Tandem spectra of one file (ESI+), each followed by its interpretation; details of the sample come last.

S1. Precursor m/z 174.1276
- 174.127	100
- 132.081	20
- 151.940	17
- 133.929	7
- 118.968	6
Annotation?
Likely formula C12H15N ([M+H]+, ion C12H16N+). Observed at 8.2 min.

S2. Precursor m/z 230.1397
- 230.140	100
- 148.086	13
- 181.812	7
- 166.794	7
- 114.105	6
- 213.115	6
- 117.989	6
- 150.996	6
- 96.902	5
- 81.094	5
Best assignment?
The ion is C12H16N5+. This scan alone may not settle the call. Observed at 8.2 min.

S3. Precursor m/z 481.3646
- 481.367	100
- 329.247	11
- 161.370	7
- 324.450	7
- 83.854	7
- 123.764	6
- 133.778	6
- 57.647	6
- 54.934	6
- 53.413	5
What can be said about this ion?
Tentative composition C30H50NaO3+. This scan alone may not settle the call. Observed at 8.2 min.

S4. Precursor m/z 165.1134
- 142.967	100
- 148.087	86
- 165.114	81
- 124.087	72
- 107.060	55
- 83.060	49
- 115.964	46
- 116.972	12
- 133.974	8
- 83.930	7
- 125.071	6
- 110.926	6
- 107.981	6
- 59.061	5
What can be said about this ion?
Tentative composition C8H13N4+. Observed at 8.3 min.
Fragment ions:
  59.061: C2H7N2+
  83.060: C4H7N2+
  107.060: C6H7N2+
  124.087: C6H10N3+
  148.087: C8H10N3+
  165.114: C8H13N4+ (precursor)

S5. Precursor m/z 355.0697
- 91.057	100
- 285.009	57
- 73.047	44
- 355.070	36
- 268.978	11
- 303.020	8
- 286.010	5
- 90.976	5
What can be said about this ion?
Likely siloxane background ion. Observed at 8.3 min.

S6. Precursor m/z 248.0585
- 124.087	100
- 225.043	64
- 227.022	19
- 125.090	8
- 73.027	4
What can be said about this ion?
Likely siloxane background ion. Observed at 8.3 min.

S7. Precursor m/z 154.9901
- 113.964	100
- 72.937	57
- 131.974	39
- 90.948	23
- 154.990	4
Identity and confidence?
Likely inorganic or metal-containing ion. Observed at 8.3 min.

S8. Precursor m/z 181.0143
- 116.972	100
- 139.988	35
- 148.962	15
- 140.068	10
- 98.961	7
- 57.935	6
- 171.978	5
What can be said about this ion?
Likely inorganic or metal-containing ion. Observed at 8.3 min.

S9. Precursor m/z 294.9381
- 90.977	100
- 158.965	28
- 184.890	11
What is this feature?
Likely inorganic or metal-containing ion. Observed at 8.3 min.

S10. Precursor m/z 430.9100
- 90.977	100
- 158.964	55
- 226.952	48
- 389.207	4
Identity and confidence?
Likely inorganic or metal-containing ion. Observed at 8.4 min.

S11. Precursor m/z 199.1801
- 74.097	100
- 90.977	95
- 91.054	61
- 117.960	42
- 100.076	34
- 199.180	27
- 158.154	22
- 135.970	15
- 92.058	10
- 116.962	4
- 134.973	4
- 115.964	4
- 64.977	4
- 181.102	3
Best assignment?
Tentative composition C11H23N2O+. Likely class: Organic carbonic acids and derivatives. Observed at 8.4 min.
Structure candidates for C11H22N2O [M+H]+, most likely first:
  49% 3-cyclohexyl-1,1-diethylurea, CCN(CC)C(=O)NC1CCCCC1
  51% not listed
Fragment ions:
  74.097: C4H12N+
  91.054: C7H7+
  100.076: C5H10NO+
  158.154: C9H20NO+
  199.180: C11H23N2O+ (precursor)

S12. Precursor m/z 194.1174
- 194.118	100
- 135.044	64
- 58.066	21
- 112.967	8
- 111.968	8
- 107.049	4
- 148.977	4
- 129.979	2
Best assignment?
The ion is C11H16NO2+. This scan alone may not settle the call. Observed at 8.4 min.
Structure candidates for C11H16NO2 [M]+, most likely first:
  47% (4-carboxyphenyl)methyl-trimethylazanium, C[N+](C)(C)Cc1ccc(C(=O)O)cc1
  53% not listed
Fragment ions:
  58.066: C3H8N+
  107.049: C7H7O+
  135.044: C8H7O2+
  194.118: C11H16NO2+ (precursor)

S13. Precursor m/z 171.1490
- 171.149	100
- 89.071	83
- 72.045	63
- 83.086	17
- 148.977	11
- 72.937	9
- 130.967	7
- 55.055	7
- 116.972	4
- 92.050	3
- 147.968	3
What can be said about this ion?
Tentatively 3-Cyclohexyl-1,1-dimethylurea, CN(C)C(=O)NC1CCCCC1 (C9H18N2O, [M+H]+). Observed at 8.4 min.
Structure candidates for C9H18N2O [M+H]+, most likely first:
  59% 3-Cyclohexyl-1,1-dimethylurea, CN(C)C(=O)NC1CCCCC1
  41% not listed
Fragment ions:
  55.055: C4H7+
  72.045: C3H6NO+
  83.086: C6H11+
  89.071: C3H9N2O+
  92.050: C6H6N+
  171.149: C9H19N2O+ (precursor)

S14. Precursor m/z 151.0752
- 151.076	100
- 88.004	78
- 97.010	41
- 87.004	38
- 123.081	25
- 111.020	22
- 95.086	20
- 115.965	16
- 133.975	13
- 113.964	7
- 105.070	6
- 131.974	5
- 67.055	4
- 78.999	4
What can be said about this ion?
Tentative composition C9H11O2+. The call may need more than this one scan. Some main peaks are unassigned, so the spectrum may be mixed. Observed at 8.5 min.

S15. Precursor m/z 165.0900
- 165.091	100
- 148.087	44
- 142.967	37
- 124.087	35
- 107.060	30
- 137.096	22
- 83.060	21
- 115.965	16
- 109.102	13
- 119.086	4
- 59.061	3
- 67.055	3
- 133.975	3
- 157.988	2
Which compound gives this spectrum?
The ion is C10H13O2+. Observed at 8.5 min.

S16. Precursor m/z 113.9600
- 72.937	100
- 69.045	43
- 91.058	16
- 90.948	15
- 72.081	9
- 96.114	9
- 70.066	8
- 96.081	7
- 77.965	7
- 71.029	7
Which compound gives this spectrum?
Likely inorganic or metal-containing ion. This scan alone may not settle the call. Observed at 8.5 min.

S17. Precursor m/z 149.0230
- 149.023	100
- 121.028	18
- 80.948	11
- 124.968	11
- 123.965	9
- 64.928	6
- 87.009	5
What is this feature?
The ion is C8H5O3+. Observed at 8.5 min.

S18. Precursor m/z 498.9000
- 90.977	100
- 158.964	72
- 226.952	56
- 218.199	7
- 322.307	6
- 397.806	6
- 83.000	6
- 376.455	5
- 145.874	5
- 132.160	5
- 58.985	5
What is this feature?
Probably not a sample metabolite as such: salt cluster ion, C7H3O10F6Na6+. Observed at 8.7 min.

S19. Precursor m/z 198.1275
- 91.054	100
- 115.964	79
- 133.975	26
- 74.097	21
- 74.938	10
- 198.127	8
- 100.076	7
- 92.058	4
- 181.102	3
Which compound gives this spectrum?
The ion is C14H16N+. Observed at 8.7 min.

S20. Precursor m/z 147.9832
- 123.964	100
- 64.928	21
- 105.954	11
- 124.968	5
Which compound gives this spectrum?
Likely inorganic or metal-containing ion. Observed at 8.7 min.

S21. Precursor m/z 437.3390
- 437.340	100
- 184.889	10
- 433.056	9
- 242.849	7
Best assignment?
The ion is C28H46NaO2+. This ion alone may not settle the call. Observed at 8.7 min.

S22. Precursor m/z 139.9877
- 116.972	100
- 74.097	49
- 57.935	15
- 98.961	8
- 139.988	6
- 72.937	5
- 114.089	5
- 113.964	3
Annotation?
Likely inorganic or metal-containing ion. This scan alone may not settle the call. Observed at 8.8 min.

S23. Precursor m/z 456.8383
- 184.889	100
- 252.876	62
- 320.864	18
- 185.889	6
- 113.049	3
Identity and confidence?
Likely inorganic or metal-containing ion. Observed at 8.8 min.

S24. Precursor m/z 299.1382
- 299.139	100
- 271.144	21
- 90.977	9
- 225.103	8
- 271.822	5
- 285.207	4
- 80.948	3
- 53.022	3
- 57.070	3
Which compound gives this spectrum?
Tentative composition C17H19N2O3+. This scan alone may not settle the call. Observed at 8.8 min.
Fragment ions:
  57.070: C4H9+
  225.103: C14H13N2O+
  271.144: C16H19N2O2+
  299.139: C17H19N2O3+ (precursor)

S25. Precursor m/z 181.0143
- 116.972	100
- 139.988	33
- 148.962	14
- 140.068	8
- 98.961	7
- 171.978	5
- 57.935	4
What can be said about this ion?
Likely inorganic or metal-containing ion. Observed at 8.8 min.

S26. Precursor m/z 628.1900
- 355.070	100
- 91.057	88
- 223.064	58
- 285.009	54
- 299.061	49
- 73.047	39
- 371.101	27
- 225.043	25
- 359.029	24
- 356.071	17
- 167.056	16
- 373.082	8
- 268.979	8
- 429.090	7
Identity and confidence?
Likely siloxane background ion. Observed at 8.8 min.

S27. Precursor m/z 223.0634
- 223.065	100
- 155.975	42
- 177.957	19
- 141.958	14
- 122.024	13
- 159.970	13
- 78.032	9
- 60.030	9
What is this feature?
Likely inorganic or metal-containing ion. This scan alone may not settle the call. Observed at 8.8 min.

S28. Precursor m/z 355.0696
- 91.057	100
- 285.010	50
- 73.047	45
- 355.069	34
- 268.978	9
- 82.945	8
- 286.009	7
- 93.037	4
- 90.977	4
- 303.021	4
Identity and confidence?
Likely siloxane background ion. Observed at 8.8 min.

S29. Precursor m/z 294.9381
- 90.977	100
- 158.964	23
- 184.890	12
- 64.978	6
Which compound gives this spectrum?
Likely inorganic or metal-containing ion. Observed at 8.9 min.

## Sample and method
Organism or sample type: Rattus norvegicus
Instrument: Q Exactive
Study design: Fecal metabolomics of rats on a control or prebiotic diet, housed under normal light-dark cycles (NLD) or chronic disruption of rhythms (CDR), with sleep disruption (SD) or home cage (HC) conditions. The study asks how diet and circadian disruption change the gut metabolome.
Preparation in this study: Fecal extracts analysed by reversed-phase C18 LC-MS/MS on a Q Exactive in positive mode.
Sample metadata: setting: normal light-dark cycle; treatment: prebiotic diet; material: feces
Data set: ONR Primary - Rat - fecal
Keywords: ONR, Stool, metabolomics, sleep, GNPS
